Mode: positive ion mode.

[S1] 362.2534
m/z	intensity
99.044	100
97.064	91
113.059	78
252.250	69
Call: Ion formula probably C18H36NO6+. The spectrum may be mixed. It comes off at 504 s. Collision energy 30.
Peak assignments: 97.064 = C6H9O+ | 99.044 = C5H7O2+ | 113.059 = C6H9O2+

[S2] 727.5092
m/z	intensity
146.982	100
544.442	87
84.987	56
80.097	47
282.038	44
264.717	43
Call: Ion formula probably C40H73NO8P+. The selected precursor is its M+1 isotope peak. It comes off at 507 s. Collision energy 30.

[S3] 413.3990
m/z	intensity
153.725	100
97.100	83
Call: Composition C26H53O3+; not identified further. A better scan would help confirm this. The spectrum may be mixed. It comes off at 507 s. Collision energy 30.

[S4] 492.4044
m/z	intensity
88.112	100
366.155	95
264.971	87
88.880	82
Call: Ion formula probably C30H54NO4+. A better scan would help confirm this. Some main peaks are unassigned, so the spectrum may be mixed. It comes off at 509 s. Collision energy 30.

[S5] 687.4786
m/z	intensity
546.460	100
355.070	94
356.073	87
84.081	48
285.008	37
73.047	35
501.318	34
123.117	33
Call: Composition C37H69NO8P+; not identified further. The selected precursor is its M+1 isotope peak. The spectrum may be mixed. It comes off at 511 s. Collision energy 30.

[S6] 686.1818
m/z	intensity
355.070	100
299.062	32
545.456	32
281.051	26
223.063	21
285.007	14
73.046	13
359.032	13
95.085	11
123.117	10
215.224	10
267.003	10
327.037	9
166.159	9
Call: Small ions: 166.159 C11H20N+, 95.085 C7H11+. It comes off at 513 s. Collision energy 30.

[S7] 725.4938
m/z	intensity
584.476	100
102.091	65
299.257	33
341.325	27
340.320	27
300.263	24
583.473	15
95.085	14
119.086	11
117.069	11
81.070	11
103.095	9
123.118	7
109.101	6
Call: Composition C40H71NO8P+; not identified further. The selected precursor is its M+1 isotope peak. It comes off at 514 s. Collision energy 30.

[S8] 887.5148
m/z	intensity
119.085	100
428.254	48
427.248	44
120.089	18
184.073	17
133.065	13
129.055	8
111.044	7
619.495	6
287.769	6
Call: Small ions: 119.085 C9H11+, 111.044 C6H7O2+. It comes off at 519 s. Collision energy 30.

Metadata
Mass spectrometer: Thermo Orbitrap ID-X Tribrid
Study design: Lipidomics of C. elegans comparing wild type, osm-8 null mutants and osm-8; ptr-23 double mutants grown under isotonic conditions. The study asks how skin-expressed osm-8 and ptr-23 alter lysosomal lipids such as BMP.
This injection: run type: pooled QC; method: positive mode lipidomics, C18; chromatography: Reversed phase; Thermo Accucore Vanquish C18+ UHPLC (100 x 2.1mm, 1.5um); material: Worms
Study: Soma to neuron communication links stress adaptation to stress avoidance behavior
